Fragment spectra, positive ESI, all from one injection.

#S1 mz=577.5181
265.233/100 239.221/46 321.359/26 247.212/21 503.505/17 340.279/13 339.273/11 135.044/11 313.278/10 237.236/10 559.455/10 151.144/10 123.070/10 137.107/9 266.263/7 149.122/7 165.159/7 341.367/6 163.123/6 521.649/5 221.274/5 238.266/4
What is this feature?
The ion is C37H69O4+. A better scan would help confirm this. Observed at 1550 s.

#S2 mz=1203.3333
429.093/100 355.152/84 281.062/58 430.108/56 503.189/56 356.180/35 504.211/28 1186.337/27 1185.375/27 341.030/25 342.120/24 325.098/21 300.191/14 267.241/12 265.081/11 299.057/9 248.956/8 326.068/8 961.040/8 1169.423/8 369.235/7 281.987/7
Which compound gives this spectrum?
Reads as siloxane background ion. A better scan would help confirm this. Confidence 0.93. Observed at 1566 s.

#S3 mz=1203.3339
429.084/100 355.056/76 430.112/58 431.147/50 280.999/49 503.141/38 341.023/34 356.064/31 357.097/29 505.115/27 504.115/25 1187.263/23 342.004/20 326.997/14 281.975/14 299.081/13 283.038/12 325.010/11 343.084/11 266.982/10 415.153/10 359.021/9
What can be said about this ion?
Reads as siloxane background ion. A better scan would help confirm this. Confidence 0.93. Observed at 1555 s.

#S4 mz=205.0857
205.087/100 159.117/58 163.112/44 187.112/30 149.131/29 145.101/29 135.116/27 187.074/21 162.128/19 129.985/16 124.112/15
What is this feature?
Tentative composition C12H13O3+. A better scan would help confirm this. Observed at 1560 s.

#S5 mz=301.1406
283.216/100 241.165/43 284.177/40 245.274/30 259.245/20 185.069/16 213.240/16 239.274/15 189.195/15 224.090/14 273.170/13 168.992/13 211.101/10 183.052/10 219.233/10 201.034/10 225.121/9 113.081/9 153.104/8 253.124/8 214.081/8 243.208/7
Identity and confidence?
The ion is C16H22NaO4+. Another ion of the same compound would help confirm this. Much of the strong signal is not assigned to this ion. Observed at 1563 s.

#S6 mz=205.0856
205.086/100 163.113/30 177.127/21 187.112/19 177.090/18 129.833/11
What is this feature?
Tentative composition C12H13O3+. A better scan would help confirm this. Observed at 1549 s.

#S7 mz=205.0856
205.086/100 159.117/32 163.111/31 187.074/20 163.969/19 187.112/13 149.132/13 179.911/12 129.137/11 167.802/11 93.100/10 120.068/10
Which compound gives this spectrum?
Tentative composition C12H13O3+. A better scan would help confirm this. Observed at 1541 s.

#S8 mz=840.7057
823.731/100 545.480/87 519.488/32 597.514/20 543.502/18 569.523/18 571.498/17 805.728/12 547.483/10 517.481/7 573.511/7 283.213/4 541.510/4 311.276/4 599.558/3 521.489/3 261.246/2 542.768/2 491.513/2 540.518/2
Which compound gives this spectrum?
Tentative composition C53H94NO6+. Observed at 1563 s.

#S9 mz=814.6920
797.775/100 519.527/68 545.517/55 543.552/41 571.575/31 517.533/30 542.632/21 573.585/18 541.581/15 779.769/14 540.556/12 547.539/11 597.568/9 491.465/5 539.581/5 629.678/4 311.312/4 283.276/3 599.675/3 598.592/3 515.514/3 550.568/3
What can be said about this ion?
Tentative composition C51H92NO6+. A better scan would help confirm this. Observed at 1552 s.

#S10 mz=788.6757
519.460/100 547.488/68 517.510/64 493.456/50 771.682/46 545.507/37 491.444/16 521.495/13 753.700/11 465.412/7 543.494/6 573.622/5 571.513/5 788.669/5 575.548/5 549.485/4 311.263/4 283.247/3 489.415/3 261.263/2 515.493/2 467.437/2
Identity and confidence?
Tentative composition C49H90NO6+. Observed at 1559 s.

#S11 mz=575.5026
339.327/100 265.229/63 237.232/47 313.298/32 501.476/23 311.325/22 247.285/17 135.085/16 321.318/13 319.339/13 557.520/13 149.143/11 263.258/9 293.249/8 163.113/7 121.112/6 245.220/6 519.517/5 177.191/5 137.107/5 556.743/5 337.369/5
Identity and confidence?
Tentative composition C37H67O4+. Observed at 1544 s.

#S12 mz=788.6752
545.492/100(C36H65O3+) 519.463/86(C30H63O6+) 771.708/71 517.497/56(C35H65O2+) 491.420/52 547.490/24 573.533/16 753.719/13 571.512/5 489.442/5 601.573/4 283.257/4 311.272/3 521.469/3 546.254/2 493.526/2
What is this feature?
Tentative composition C49H90NO6+. Confidence 0.76. Observed at 1540 s.

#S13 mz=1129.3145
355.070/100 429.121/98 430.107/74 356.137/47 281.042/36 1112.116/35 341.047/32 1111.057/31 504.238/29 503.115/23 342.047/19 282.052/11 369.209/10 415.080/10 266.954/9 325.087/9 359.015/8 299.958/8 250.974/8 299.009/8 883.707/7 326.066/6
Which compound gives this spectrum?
Reads as siloxane background ion. A better scan would help confirm this. Confidence 0.93. Observed at 1546 s.

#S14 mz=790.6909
519.478/100(C34H63O3+) 547.503/63 773.713/23 491.444/9(C32H59O3+) 520.222/2
Best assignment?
C49H92NO6+; most likely C49H88O6 as [M+NH4]+. No structure assigned. A better scan would help confirm this. Confidence 0.93. Observed at 1567 s.

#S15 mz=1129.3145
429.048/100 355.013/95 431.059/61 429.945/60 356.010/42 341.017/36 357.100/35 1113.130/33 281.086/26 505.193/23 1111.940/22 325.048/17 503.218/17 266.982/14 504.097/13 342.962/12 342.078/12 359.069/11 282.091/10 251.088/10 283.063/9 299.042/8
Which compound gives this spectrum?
Reads as siloxane background ion. A better scan would help confirm this. Confidence 0.93. Observed at 1546 s.

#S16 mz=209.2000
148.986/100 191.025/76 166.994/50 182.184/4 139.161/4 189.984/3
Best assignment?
Tentative composition C13H25N2+. A better scan would help confirm this. Much of the strong signal is not assigned to this ion. Observed at 1541 s.

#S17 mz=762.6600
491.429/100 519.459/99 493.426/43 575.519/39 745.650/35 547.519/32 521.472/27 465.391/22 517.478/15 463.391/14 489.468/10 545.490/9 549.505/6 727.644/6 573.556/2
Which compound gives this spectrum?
Tentative composition C47H88NO6+. Observed at 1543 s.

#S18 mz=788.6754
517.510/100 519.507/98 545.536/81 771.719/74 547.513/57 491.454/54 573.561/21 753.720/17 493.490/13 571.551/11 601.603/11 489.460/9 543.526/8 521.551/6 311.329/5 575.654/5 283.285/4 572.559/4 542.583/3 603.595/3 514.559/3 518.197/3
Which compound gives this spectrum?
The ion is C49H90NO6+. A better scan would help confirm this. Observed at 1549 s.

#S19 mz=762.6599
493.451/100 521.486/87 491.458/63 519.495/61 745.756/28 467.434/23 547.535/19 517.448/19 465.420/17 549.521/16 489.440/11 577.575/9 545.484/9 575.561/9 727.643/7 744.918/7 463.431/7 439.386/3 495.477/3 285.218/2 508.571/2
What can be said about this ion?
The ion is C47H88NO6+. A better scan would help confirm this. Observed at 1553 s.

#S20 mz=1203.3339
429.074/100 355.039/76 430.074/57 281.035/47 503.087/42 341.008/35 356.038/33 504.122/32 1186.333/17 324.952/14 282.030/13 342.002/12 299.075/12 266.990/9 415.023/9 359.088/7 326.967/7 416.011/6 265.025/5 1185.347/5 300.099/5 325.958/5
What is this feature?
Reads as siloxane background ion. A better scan would help confirm this. Confidence 0.93. Observed at 1555 s.

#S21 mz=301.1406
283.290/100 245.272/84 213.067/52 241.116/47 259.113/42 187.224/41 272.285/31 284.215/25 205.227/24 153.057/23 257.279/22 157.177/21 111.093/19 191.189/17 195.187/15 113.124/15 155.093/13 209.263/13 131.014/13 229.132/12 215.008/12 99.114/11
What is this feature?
Tentative composition C16H22NaO4+. Much of the strong signal is not assigned to this ion. Observed at 1552 s.

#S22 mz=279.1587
149.023/100(C8H5O3+) 279.156/12(C16H23O4+ (precursor)) 95.880/3 169.966/3 90.983/3 101.974/2
Annotation?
C16H23O4+; most likely C16H22O4 as [M+H]+. No structure assigned. Confidence 0.77. Observed at 1561 s.
Possible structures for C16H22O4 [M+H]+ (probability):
  Dibutyl phthalate, CCCCOC(=O)c1ccccc1C(=O)OCCCC (27%)
  Diisobutyl phthalate, CC(C)COC(=O)c1ccccc1C(=O)OCC(C)C (7%)
  Octyl hydrogen phthalate, CCCCCCCCOC(=O)c1ccccc1C(=O)O (6%)
  something else (60%)

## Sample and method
Source: Homo sapiens
Mass spectrometer: LTQ Orbitrap Velos
Preparation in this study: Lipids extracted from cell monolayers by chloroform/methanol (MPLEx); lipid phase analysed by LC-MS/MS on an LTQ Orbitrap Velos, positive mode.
Extract: chloroform/methanol lipid phase (MPLEx)
Time: 72 h
Treatment: mock infection (no virus)
Material: hepatocarcinoma cell line cells
Method: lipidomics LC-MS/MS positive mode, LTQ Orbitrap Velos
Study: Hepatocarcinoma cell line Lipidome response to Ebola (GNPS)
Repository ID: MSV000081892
